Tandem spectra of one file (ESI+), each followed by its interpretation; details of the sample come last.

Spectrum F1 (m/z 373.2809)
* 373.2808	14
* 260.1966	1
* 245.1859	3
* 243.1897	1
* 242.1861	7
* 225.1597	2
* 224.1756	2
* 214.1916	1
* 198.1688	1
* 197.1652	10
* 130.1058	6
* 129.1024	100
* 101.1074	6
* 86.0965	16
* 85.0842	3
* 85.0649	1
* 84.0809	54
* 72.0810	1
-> [M+H]+ of C18H36N4O4; a weak lead is Leu-Lys-Leu, CC(C)CC(N)C(=O)NC(CCCCN)C(=O)NC(CC(C)C)C(=O)O or something close to it. Class: Polypeptides. It comes off at 1.4 min.
Fragment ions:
84.0809 C5H10N+
86.0965 C5H12N+
101.1074 C5H13N2+
197.1652 C11H21N2O+
242.1861 C12H24N3O2+
373.2808 precursor

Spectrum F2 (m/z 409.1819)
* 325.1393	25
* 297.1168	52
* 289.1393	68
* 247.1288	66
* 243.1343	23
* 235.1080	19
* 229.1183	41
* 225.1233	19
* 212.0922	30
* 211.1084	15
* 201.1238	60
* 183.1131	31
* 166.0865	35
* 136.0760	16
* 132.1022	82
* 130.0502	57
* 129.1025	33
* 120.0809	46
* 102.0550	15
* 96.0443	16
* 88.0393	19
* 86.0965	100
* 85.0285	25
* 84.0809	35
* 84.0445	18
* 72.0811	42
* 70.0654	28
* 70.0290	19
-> Precursor loses C6H10O5 to 247.1288, C6H12O6 to 229.1183. Tentative formulas, best first: C16H29N2O10+ (score 0.67, explains 91%). Top candidate: [M+H]+ of C16H28N2O10. Assuming C16H29N2O10+: peaks explained: 325.1393 C15H21N2O6+, 289.1393 C12H21N2O6+, 247.1288 C10H19N2O5+, 243.1343 C11H19N2O4+, 229.1183 C10H17N2O4+, 225.1233 C11H17N2O3+, 212.0922 C10H14NO4+, 211.1084 C10H15N2O3+, 201.1238 C9H17N2O3+, 183.1131 C9H15N2O2+, 166.0865 C9H12NO2+, 136.0760 C8H10NO+, 132.1022 C6H14NO2+, 130.0502 C5H8NO3+, 120.0809 C8H10N+, 102.0550 C4H8NO2+, 96.0443 C5H6NO+, 88.0393 C3H6NO2+, 86.0965 C5H12N+, 85.0285 C4H5O2+, 84.0809 C5H10N+, 84.0445 C4H6NO+, 72.0811 C4H10N+, 70.0654 C4H8N+, 70.0290 C3H4NO+. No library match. It comes off at 1.4 min.

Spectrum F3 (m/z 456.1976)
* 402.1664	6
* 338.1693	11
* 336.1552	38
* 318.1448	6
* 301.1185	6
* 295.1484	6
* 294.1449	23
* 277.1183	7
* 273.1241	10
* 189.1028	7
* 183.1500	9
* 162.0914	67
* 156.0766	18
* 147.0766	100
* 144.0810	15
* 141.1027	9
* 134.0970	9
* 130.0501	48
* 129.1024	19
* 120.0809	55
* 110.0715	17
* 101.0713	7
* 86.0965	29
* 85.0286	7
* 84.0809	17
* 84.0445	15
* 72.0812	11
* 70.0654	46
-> C20H30N3O9+; most likely C20H29N3O9 as [M+H]+. No structure assigned. It comes off at 1.4 min.
Fragment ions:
70.0654 C4H8N+
72.0812 C4H10N+
84.0445 C4H6NO+
84.0809 C5H10N+
85.0286 C4H5O2+
86.0965 C5H12N+
101.0713 C4H9N2O+
110.0715 C5H8N3+
120.0809 C8H10N+
130.0501 C5H8NO3+
134.0970 C9H12N+
141.1027 C7H13N2O+
144.0810 C10H10N+
147.0766 C5H11N2O3+
156.0766 C6H10N3O2+
162.0914 C10H12NO+
183.1500 C10H19N2O+
189.1028 C11H13N2O+
273.1241 C15H17N2O3+
277.1183 C14H17N2O4+
294.1449 C14H20N3O4+
318.1448 C16H20N3O4+
336.1552 C16H22N3O5+
402.1664 C20H24N3O6+ loss of 3 H2O
Structure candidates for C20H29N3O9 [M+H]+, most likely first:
NC(=O)CCC(NC(=O)C(Cc1ccccc1)NC1OC(CO)C(O)C(O)C1O)C(=O)O (in silico) 15%
something else 85%

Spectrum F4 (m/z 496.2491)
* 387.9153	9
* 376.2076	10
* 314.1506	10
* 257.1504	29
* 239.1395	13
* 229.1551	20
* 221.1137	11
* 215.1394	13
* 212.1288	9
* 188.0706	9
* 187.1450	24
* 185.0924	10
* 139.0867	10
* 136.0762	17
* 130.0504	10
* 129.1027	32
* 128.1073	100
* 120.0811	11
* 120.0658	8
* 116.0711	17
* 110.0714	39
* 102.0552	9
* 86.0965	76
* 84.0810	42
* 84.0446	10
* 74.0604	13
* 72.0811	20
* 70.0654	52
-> Best ion formula, uncertain: C20H38N3O11+. A better scan would help confirm this. It comes off at 1.4 min.
Fragment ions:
70.0654 C4H8N+
72.0811 C4H10N+
74.0604 C3H8NO+
84.0446 C4H6NO+
84.0810 C5H10N+
86.0965 C5H12N+
102.0552 C4H8NO2+
110.0714 C5H8N3+
116.0711 C5H10NO2+
120.0658 C4H10NO3+
120.0811 C8H10N+
128.1073 C7H14NO+
130.0504 C5H8NO3+
136.0762 C8H10NO+
139.0867 C7H11N2O+
185.0924 C8H13N2O3+
187.1450 C9H19N2O2+
188.0706 C11H10NO2+
212.1288 C11H18NO3+
215.1394 C10H19N2O3+
221.1137 C8H17N2O5+
229.1551 C11H21N2O3+
239.1395 C12H19N2O3+
257.1504 C12H21N2O4+
314.1506 C19H22O4+•
376.2076 C16H30N3O7+

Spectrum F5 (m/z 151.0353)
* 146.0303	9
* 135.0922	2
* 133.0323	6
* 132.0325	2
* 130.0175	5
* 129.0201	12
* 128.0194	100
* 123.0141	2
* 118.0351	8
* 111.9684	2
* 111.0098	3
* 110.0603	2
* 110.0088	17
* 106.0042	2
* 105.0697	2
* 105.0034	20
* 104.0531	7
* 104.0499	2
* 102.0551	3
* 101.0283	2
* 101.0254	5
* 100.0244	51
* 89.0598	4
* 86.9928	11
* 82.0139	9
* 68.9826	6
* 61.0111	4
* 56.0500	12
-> Reads as magnesium adduct ion (MgC5H7N2O2+). It comes off at 1.4 min.

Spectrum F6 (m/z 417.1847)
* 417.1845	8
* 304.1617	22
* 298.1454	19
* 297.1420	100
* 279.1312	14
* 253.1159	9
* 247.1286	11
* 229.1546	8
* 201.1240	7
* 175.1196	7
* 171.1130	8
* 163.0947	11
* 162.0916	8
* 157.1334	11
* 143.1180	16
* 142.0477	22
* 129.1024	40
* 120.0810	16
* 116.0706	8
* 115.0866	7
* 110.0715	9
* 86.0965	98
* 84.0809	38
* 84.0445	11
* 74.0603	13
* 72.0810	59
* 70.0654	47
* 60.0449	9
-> Best ion formula, uncertain: C16H30N2NaO9+. It comes off at 1.4 min.
Fragment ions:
60.0449 C2H6NO+
70.0654 C4H8N+
72.0810 C4H10N+
74.0603 C3H8NO+
84.0445 C4H6NO+
84.0809 C5H10N+
86.0965 C5H12N+
115.0866 C5H11N2O+
116.0706 C5H10NO2+
120.0810 C8H10N+
142.0477 C4H9NNaO3+
143.1180 C7H15N2O+
157.1334 C8H17N2O+
162.0916 C10H12NO+
171.1130 C8H15N2O2+
201.1240 C9H17N2O3+
229.1546 C11H21N2O3+
247.1286 C10H19N2O5+
253.1159 C10H18N2NaO4+
279.1312 C12H20N2NaO4+
297.1420 C12H22N2NaO5+
417.1845 precursor

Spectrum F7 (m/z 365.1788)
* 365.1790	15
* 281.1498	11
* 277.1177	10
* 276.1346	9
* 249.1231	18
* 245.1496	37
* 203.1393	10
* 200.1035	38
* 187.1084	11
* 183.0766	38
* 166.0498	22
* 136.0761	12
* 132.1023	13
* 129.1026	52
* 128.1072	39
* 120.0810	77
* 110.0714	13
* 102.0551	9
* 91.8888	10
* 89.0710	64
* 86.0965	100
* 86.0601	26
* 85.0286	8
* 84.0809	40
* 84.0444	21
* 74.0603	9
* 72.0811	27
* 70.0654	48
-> C15H26N4NaO5+; most likely C15H26N4O5 as [M+Na]+. No structure assigned. Class: Carboxylic acids and derivatives. This ion alone may not settle the call. It comes off at 1.4 min.
Fragment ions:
70.0654 C4H8N+
72.0811 C4H10N+
74.0603 C3H8NO+
84.0444 C4H6NO+
84.0809 C5H10N+
85.0286 C4H5O2+
86.0601 C4H8NO+
86.0965 C5H12N+
89.0710 C3H9N2O+
102.0551 C4H8NO2+
110.0714 C5H8N3+
120.0810 C8H10N+
128.1072 C7H14NO+
132.1023 C6H14NO2+
136.0761 C8H10NO+
166.0498 C8H8NO3+
183.0766 C8H11N2O3+
187.1084 C8H15N2O3+
200.1035 C8H14N3O3+
203.1393 C9H19N2O3+
245.1496 C11H21N2O4+
249.1231 C13H17N2O3+
276.1346 C14H18N3O3+ loss of CH8NNaO2
277.1177 C14H17N2O4+ loss of CH9N2NaO
281.1498 C14H21N2O4+ loss of CH5N2NaO
365.1790 precursor

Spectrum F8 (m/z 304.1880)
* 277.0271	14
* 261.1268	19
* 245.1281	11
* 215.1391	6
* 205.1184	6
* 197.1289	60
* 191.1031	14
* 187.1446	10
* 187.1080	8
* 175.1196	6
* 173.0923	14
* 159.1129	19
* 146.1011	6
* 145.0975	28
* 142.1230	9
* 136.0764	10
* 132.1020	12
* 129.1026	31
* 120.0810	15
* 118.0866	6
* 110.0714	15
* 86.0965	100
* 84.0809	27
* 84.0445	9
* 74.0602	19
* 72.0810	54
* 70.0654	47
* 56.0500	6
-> Best ion formula, uncertain: C13H26N3O5+. This ion alone may not settle the call. It comes off at 1.5 min.
Fragment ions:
56.0500 C3H6N+
70.0654 C4H8N+
72.0810 C4H10N+
74.0602 C3H8NO+
84.0445 C4H6NO+
84.0809 C5H10N+
86.0965 C5H12N+
110.0714 C5H8N3+
118.0866 C5H12NO2+
120.0810 C8H10N+
132.1020 C6H14NO2+
136.0764 C8H10NO+
142.1230 C8H16NO+
145.0975 C6H13N2O2+
159.1129 C7H15N2O2+
173.0923 C7H13N2O3+
187.1080 C8H15N2O3+
187.1446 C9H19N2O2+
191.1031 C7H15N2O4+
197.1289 C10H17N2O2+
205.1184 C8H17N2O4+ loss of C5H9NO
215.1391 C10H19N2O3+ loss of C3H7NO2

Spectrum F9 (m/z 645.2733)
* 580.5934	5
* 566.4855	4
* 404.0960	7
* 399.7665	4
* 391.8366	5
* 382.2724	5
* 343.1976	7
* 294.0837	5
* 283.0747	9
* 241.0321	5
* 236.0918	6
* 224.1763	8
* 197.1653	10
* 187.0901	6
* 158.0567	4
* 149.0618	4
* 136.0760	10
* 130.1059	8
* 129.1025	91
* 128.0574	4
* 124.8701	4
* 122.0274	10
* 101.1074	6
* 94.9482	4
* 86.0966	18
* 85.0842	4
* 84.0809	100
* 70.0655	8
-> Best ion formula, uncertain: C27H45N6O8S2+. It comes off at 1.5 min.
Fragment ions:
70.0655 C4H8N+
84.0809 C5H10N+
86.0966 C5H12N+
101.1074 C5H13N2+
122.0274 C3H8NO2S+
136.0760 C8H10NO+
187.0901 C8H15N2OS+
197.1653 C11H21N2O+
224.1763 C12H22N3O+
236.0918 C12H14NO4+
Structure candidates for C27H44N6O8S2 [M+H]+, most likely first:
CCC(C)C(NC(=O)C(N)CCCCN)C(=O)NC(Cc1ccc(O)cc1)C(=O)NC(CSSCC(N)C(=O)O)C(=O)O (in silico) 7%
CC(C)CC(NC(=O)C(N)CCCCN)C(=O)NC(Cc1ccc(O)cc1)C(=O)NC(CSSCC(N)C(=O)O)C(=O)O (in silico) 4%
something else 89%

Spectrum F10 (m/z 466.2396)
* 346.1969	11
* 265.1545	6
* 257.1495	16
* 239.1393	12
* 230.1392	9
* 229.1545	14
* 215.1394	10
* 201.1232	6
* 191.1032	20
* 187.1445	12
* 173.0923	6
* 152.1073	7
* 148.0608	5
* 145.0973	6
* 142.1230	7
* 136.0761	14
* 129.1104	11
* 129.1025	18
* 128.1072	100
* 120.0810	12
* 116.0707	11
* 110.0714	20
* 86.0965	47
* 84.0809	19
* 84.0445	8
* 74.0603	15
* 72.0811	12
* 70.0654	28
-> Small ions: 173.0923 C7H13N2O3+, 152.1073 C9H14NO+, 148.0608 C5H10NO4+, 145.0973 C6H13N2O2+, 142.1230 C8H16NO+, 136.0761 C8H10NO+, 128.1072 C7H14NO+, 120.0810 C8H10N+, 116.0707 C5H10NO2+, 110.0714 C5H8N3+, 86.0965 C5H12N+, 84.0809 C5H10N+, 84.0445 C4H6NO+, 74.0603 C3H8NO+, 72.0811 C4H10N+, 70.0654 C4H8N+. Tentative formulas, best first: C19H36N3O10+ (score 0.16, explains 96%). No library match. It comes off at 1.6 min.

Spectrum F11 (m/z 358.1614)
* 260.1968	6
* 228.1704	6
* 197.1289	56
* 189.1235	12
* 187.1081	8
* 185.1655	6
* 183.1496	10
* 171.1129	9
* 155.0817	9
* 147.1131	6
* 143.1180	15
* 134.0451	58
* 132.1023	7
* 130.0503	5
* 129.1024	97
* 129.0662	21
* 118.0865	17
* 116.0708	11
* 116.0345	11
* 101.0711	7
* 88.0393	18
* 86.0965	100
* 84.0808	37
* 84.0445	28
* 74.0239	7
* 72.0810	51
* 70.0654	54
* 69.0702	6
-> C15H24N3O7+; most likely C15H23N3O7 as [M+H]+. No structure assigned. It comes off at 1.6 min.
Fragment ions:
69.0702 C5H9+
70.0654 C4H8N+
72.0810 C4H10N+
74.0239 C2H4NO2+
84.0445 C4H6NO+
84.0808 C5H10N+
86.0965 C5H12N+
88.0393 C3H6NO2+
101.0711 C4H9N2O+
116.0345 C4H6NO3+
116.0708 C5H10NO2+
118.0865 C5H12NO2+
129.0662 C5H9N2O2+
130.0503 C5H8NO3+
132.1023 C6H14NO2+
134.0451 C4H8NO4+
143.1180 C7H15N2O+
147.1131 C6H15N2O2+
155.0817 C7H11N2O2+
171.1129 C8H15N2O2+
183.1496 C10H19N2O+
185.1655 C10H21N2O+
187.1081 C8H15N2O3+
189.1235 C8H17N2O3+
197.1289 C10H17N2O2+
228.1704 C11H22N3O2+

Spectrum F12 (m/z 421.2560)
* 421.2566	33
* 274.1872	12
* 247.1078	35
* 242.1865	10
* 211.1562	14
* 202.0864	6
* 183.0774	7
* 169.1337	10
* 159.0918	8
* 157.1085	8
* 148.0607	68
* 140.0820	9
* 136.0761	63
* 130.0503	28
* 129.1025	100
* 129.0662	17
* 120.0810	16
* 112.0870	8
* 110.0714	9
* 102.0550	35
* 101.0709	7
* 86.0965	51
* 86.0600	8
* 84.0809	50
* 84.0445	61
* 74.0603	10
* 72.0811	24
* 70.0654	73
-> [M+H]+ of C20H32N6O4; a weak lead is Arg-Val-Phe, CC(C)C(NC(=O)C(N)CCCN=C(N)N)C(=O)NC(Cc1ccccc1)C(=O)O or something close to it. It comes off at 1.6 min.
Fragment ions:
70.0654 C4H8N+
72.0811 C4H10N+
74.0603 C3H8NO+
84.0445 C4H6NO+
84.0809 C5H10N+
86.0600 C4H8NO+
86.0965 C5H12N+
101.0709 C4H9N2O+
102.0550 C4H8NO2+
110.0714 C5H8N3+
112.0870 C5H10N3+
120.0810 C8H10N+
129.0662 C5H9N2O2+
130.0503 C5H8NO3+
136.0761 C8H10NO+
140.0820 C6H10N3O+
148.0607 C5H10NO4+
157.1085 C6H13N4O+
159.0918 C10H11N2+
169.1337 C9H17N2O+
183.0774 C8H11N2O3+
202.0864 C12H12NO2+
211.1562 C10H19N4O+
242.1865 C12H24N3O2+
247.1078 C13H15N2O3+
274.1872 C11H24N5O3+
421.2566 precursor
Structure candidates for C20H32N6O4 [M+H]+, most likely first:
Arg-Val-Phe, CC(C)C(NC(=O)C(N)CCCN=C(N)N)C(=O)NC(Cc1ccccc1)C(=O)O 42%
something else 58%

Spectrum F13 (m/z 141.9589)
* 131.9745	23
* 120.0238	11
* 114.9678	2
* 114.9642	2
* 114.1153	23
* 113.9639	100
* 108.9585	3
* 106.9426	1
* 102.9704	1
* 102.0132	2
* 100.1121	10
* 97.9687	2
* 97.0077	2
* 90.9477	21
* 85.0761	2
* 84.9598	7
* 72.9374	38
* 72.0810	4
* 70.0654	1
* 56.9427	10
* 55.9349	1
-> Likely inorganic or metal-containing ion. It comes off at 1.6 min.

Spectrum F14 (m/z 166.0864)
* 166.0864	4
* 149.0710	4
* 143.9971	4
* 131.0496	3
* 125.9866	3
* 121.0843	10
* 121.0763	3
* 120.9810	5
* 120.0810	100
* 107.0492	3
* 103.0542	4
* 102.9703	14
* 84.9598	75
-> [M+H]+ of C9H11NO2; best candidate, uncertain: Phenylalanine, NC(Cc1ccccc1)C(=O)O. It comes off at 1.6 min.
Fragment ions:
120.0810 C8H10N+ loss of CH2O2
166.0864 precursor
Structure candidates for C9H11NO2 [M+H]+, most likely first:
Phenylalanine, NC(Cc1ccccc1)C(=O)O 50%
something else 50%

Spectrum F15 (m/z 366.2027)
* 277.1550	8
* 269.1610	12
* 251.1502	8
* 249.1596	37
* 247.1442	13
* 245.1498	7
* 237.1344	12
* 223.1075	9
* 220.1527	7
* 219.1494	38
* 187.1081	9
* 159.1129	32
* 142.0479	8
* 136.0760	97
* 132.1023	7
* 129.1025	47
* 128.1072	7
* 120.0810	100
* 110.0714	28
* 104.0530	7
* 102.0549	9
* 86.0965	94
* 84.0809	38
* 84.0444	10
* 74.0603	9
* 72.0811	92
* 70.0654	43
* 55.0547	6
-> [M+H]+ of C18H27N3O5; a weak lead is Tyr-Ile-Ala, CCC(C)C(NC(=O)C(N)Cc1ccc(O)cc1)C(=O)NC(C)C(=O)O or something close to it. It comes off at 1.6 min.
Fragment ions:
55.0547 C4H7+
70.0654 C4H8N+
72.0811 C4H10N+
74.0603 C3H8NO+
84.0444 C4H6NO+
84.0809 C5H10N+
86.0965 C5H12N+
102.0549 C4H8NO2+
110.0714 C5H8N3+
120.0810 C8H10N+
128.1072 C7H14NO+
132.1023 C6H14NO2+
136.0760 C8H10NO+
159.1129 C7H15N2O2+
187.1081 C8H15N2O3+
219.1494 C13H19N2O+
223.1075 C11H15N2O3+
245.1498 C11H21N2O4+
247.1442 C14H19N2O2+
249.1596 C14H21N2O2+
277.1550 C15H21N2O3+ loss of C3H7NO2

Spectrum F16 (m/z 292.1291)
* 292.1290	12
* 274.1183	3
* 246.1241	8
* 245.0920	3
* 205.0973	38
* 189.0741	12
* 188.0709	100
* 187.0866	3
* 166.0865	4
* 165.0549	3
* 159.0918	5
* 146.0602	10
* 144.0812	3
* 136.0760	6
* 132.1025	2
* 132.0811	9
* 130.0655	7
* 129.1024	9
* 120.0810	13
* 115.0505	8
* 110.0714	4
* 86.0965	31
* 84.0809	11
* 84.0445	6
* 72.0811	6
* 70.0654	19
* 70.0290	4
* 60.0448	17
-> [M+H]+ of C14H17N3O4; probably NC(CO)C(=O)NC(Cc1c[nH]c2ccccc12)C(=O)O or a near isomer. Class: Carboxylic acids and derivatives. It comes off at 1.7 min.
Fragment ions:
60.0448 C2H6NO+
70.0290 C3H4NO+
70.0654 C4H8N+
72.0811 C4H10N+
84.0445 C4H6NO+
84.0809 C5H10N+
86.0965 C5H12N+
110.0714 C5H8N3+
115.0505 C4H7N2O2+
120.0810 C8H10N+
130.0655 C9H8N+
132.0811 C9H10N+
136.0760 C8H10NO+
146.0602 C9H8NO+
159.0918 C10H11N2+
166.0865 C9H12NO2+
188.0709 C11H10NO2+
205.0973 C11H13N2O2+ loss of C3H5NO2
246.1241 C13H16N3O2+ loss of CH2O2
292.1290 precursor
Structure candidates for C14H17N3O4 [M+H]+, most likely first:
NC(CO)C(=O)NC(Cc1c[nH]c2ccccc12)C(=O)O 73%
something else 27%

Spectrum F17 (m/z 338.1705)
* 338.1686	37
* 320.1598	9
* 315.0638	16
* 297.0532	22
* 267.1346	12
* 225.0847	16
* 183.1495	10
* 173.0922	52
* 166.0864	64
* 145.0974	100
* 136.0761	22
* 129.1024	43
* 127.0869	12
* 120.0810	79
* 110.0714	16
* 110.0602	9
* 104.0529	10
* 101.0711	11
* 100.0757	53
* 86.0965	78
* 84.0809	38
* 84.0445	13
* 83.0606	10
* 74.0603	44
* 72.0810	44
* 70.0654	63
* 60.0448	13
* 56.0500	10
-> [M+H]+ of C16H23N3O5; a weak lead is Thr-Ala-Phe, CC(NC(=O)C(N)C(C)O)C(=O)NC(Cc1ccccc1)C(=O)O or something close to it. It comes off at 1.7 min.
Fragment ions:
56.0500 C3H6N+
60.0448 C2H6NO+
70.0654 C4H8N+
72.0810 C4H10N+
74.0603 C3H8NO+
83.0606 C4H7N2+
84.0445 C4H6NO+
84.0809 C5H10N+
86.0965 C5H12N+
100.0757 C5H10NO+
101.0711 C4H9N2O+
110.0602 C6H8NO+
110.0714 C5H8N3+
120.0810 C8H10N+
127.0869 C6H11N2O+
136.0761 C8H10NO+
145.0974 C6H13N2O2+
166.0864 C9H12NO2+
173.0922 C7H13N2O3+
183.1495 C10H19N2O+
267.1346 C13H19N2O4+ loss of C3H5NO
320.1598 C16H22N3O4+ loss of H2O
338.1686 precursor
Structure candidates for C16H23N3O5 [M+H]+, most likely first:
Thr-Ala-Phe, CC(NC(=O)C(N)C(C)O)C(=O)NC(Cc1ccccc1)C(=O)O 27%
Ala-Thr-Phe, CC(N)C(=O)NC(C(=O)NC(Cc1ccccc1)C(=O)O)C(C)O 5%
something else 68%

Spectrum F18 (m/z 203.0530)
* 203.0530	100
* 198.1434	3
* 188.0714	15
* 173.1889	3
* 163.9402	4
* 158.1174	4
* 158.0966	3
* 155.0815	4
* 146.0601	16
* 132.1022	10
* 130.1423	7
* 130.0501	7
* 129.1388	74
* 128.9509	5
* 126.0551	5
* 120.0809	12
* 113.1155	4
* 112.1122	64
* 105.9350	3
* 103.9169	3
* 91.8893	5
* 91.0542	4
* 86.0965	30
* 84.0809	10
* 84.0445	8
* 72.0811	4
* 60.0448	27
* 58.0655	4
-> Small ions: 130.0501 C5H8NO3+, 126.0551 C6H8NO2+, 84.0445 C4H6NO+, 60.0448 C2H6NO+. Formula: undetermined. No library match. It comes off at 1.7 min.

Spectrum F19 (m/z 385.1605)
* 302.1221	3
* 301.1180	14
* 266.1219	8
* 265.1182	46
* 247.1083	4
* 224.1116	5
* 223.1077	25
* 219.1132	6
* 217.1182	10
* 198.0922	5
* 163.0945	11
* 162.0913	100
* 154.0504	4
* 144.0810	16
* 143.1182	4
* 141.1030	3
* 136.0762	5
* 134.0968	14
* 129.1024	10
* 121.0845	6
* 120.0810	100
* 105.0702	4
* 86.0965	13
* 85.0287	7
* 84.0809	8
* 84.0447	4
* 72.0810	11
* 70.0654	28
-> C17H25N2O8+; most likely C17H24N2O8 as [M+H]+. No structure assigned. It comes off at 1.7 min.
Fragment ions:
70.0654 C4H8N+
72.0810 C4H10N+
84.0809 C5H10N+
85.0287 C4H5O2+
86.0965 C5H12N+
105.0702 C8H9+
120.0810 C8H10N+
134.0968 C9H12N+
136.0762 C8H10NO+
144.0810 C10H10N+
154.0504 C7H8NO3+
162.0913 C10H12NO+
198.0922 C13H12NO+
217.1182 C9H17N2O4+
219.1132 C12H15N2O2+
223.1077 C11H15N2O3+
247.1083 C13H15N2O3+
265.1182 C13H17N2O4+
301.1180 C16H17N2O4+ loss of CH8O4

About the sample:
Source: Bacteroides uniformis
Instrument: Q Exactive
Study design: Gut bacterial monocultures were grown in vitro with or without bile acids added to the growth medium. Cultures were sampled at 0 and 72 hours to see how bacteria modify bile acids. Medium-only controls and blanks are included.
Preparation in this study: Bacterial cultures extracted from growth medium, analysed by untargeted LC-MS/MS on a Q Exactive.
Time: 0 h
Material: bacterial culture
Strain: G000154205 | Bacteroides_uniformis_AO9
Treatment: no bile acids (control)
Data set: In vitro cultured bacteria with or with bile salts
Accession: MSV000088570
